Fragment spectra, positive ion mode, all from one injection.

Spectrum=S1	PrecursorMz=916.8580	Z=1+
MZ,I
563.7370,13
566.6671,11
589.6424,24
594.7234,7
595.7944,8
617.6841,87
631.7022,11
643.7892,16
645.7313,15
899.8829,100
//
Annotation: Best ion formula, uncertain: C59H112NO5+. What was isolated is the M+2 isotope of that ion. Retention 4373 s.

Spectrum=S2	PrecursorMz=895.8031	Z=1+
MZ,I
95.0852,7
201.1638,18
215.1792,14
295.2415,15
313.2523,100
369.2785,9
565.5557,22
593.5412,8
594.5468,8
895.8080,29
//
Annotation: Small ions: 95.0852 C7H11+. Retention 4335 s.

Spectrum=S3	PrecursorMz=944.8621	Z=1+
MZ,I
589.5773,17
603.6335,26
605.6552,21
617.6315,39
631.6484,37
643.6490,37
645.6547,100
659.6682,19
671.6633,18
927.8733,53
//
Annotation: Best ion formula, uncertain: C60H114NO6+. Retention 4339 s.

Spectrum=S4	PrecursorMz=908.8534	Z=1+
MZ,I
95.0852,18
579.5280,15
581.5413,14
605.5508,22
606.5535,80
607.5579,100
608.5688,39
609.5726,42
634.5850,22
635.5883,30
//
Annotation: Ion formula C57H112NO6+; adduct and structure open. What was isolated is the M+2 isotope of that ion. Retention 4346 s.

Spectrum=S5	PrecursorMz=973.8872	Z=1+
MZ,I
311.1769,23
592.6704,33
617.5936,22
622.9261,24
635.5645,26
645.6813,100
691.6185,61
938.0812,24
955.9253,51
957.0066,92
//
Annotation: Best ion formula, uncertain: C61H117N2O6+. This ion alone may not settle the call. Retention 4355 s.

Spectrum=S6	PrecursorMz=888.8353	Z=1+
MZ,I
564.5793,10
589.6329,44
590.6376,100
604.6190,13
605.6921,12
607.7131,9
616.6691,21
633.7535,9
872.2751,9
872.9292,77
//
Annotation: Best ion formula, uncertain: C57H110NO5+. Retention 4344 s.

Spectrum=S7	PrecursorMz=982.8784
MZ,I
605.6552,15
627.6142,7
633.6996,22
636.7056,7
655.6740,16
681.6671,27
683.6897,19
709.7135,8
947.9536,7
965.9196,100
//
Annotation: Best ion formula, uncertain: C63H116NO6+. This scan alone may not settle the call. Some main peaks are unassigned, so the spectrum may be mixed. Retention 4335 s.

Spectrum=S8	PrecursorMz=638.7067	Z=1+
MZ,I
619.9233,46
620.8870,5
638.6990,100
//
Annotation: Reads as inorganic or metal-containing ion. (p = 0.80). Retention 4361 s.

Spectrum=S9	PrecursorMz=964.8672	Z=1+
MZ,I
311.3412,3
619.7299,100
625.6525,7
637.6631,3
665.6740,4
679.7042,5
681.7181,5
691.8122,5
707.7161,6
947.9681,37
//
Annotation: Best ion formula, uncertain: C63H114NO5+. This scan alone may not settle the call. Retention 4360 s.

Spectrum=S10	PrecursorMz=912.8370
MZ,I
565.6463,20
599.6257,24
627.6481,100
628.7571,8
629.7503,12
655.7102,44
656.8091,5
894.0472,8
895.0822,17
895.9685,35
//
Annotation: Best ion formula, uncertain: C57H111NNaO5+. This ion alone may not settle the call. Retention 4370 s.

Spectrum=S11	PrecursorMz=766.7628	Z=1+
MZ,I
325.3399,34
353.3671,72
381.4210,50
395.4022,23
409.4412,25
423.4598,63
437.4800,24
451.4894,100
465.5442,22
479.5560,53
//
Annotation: Best ion formula, uncertain: C49H100NO4+. Retention 4367 s.

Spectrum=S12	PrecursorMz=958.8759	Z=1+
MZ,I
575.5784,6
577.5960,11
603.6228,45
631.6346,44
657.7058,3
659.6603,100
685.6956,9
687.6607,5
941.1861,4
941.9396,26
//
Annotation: Best ion formula, uncertain: C61H116NO6+. This scan alone may not settle the call. Retention 4346 s.

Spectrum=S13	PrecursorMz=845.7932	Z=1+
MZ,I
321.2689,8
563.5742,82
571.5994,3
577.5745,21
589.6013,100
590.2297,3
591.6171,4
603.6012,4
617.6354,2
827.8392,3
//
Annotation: Best ion formula, uncertain: C55H105O5+. This scan alone may not settle the call. Retention 4342 s.

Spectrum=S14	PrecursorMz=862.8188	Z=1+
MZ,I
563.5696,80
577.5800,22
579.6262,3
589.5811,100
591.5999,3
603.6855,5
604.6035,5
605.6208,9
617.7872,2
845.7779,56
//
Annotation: Best ion formula, uncertain: C55H108NO5+. Retention 4334 s.

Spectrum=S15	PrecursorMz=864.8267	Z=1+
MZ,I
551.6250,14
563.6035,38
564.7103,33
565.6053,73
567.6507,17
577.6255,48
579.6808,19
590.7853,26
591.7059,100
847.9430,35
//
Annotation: Best ion formula, uncertain: C55H108NO5+. What was isolated is the M+2 isotope of that ion. Retention 4352 s.

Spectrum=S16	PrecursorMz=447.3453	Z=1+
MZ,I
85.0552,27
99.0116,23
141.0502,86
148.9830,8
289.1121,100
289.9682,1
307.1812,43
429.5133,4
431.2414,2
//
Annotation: Best ion formula, uncertain: C28H47O4+. This scan alone may not settle the call. Some main peaks are unassigned, so the spectrum may be mixed. Retention 4355 s.

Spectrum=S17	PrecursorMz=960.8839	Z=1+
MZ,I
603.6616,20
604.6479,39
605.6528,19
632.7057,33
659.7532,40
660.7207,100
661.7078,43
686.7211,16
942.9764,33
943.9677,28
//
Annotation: Best ion formula, uncertain: C61H116NO6+. What was isolated is the M+2 isotope of that ion. Retention 4352 s.

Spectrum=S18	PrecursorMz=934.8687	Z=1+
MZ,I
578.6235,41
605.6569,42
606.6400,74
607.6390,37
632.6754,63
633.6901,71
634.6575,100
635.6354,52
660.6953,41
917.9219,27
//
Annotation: Ion formula C59H114NO6+; adduct and structure open. What was isolated is the M+2 isotope of that ion. Retention 4350 s.

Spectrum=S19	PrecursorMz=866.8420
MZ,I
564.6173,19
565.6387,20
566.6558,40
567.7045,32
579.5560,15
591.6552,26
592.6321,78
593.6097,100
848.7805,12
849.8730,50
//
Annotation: Best ion formula, uncertain: C55H110NO5+. What was isolated is the M+2 isotope of that ion. Retention 4375 s.

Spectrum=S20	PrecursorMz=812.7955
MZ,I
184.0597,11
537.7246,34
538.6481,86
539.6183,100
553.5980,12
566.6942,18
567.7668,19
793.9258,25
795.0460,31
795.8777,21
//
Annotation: Best ion formula, uncertain: C51H104NO5+. What was isolated is the M+2 isotope of that ion. Retention 4343 s.

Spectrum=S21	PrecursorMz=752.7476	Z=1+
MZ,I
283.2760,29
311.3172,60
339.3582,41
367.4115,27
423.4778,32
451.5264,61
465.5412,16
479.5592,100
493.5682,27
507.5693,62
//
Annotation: Best ion formula, uncertain: C48H98NO4+. This scan alone may not settle the call. Retention 4353 s.

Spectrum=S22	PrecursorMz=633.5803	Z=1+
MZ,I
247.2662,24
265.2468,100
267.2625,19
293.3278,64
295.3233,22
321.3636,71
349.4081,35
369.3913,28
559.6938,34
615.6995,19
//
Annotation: Best ion formula, uncertain: C41H77O4+. This scan alone may not settle the call. Some main peaks are unassigned, so the spectrum may be mixed. Retention 4357 s.

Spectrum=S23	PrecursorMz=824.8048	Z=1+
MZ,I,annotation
523.6794,14,
524.5645,7,
525.5602,6,C35H73O2+
537.5444,7,
551.6111,100,C38H79O+
565.6836,10,
578.7154,7,
579.6791,19,
765.6594,9,
806.8741,7,
//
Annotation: Best ion formula, uncertain: C52H106NO5+. (p = 0.79). Retention 4363 s.

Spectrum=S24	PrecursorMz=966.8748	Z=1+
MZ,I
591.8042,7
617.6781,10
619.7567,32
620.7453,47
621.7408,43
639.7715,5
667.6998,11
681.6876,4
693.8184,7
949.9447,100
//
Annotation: Best ion formula, uncertain: C63H114NO5+. What was isolated is the M+2 isotope of that ion. Retention 4365 s.

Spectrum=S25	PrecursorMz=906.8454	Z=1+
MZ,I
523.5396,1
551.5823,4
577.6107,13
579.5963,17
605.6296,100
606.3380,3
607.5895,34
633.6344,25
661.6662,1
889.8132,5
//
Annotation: Best ion formula, uncertain: C57H112NO6+. This scan alone may not settle the call. Retention 4345 s.

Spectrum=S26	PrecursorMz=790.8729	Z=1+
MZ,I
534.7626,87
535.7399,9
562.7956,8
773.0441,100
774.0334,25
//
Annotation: Best ion formula, uncertain: C54H112NO+. This scan alone may not settle the call. Retention 4357 s.

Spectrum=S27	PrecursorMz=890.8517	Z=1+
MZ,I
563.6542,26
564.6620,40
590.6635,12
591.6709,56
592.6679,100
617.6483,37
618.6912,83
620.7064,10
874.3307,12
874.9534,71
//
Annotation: Best ion formula, uncertain: C57H112NO5+. Retention 4374 s.

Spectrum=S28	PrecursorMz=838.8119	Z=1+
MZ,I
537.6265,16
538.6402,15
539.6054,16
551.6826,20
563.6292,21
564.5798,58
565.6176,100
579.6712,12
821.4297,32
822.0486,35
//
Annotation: Best ion formula, uncertain: C53H106NO5+. What was isolated is the M+2 isotope of that ion. Retention 4337 s.

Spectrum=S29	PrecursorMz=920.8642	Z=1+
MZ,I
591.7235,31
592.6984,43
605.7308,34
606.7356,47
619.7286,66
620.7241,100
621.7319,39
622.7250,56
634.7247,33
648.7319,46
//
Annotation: Best ion formula, uncertain: C58H114NO6+. This scan alone may not settle the call. Retention 4368 s.

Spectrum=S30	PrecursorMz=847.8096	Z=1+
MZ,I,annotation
285.2919,2,
537.6092,5,
551.6089,3,
563.6496,48,C40H83+
565.6688,13,
577.6075,3,
579.6504,14,
591.6441,100,C41H83O+
605.6430,2,
619.6915,8,
//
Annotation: Best ion formula, uncertain: C55H107O5+. (p = 0.74). Retention 4377 s.

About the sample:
Species: Homo sapiens
MS platform: LTQ Orbitrap Velos
Preparation in this study: MPLEx chloroform/methanol extraction; lipid (organic) phase dried and analysed by LC-MS/MS in positive mode on an LTQ Orbitrap Velos.
Study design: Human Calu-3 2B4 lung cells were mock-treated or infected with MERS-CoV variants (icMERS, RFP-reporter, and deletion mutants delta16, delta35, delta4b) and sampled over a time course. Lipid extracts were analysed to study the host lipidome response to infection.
Run details: method: lipidomics, positive mode; material: Calu-3 2B4 cells; treatment: MERS-CoV delta16 mutant infection; time: 7 hours
Data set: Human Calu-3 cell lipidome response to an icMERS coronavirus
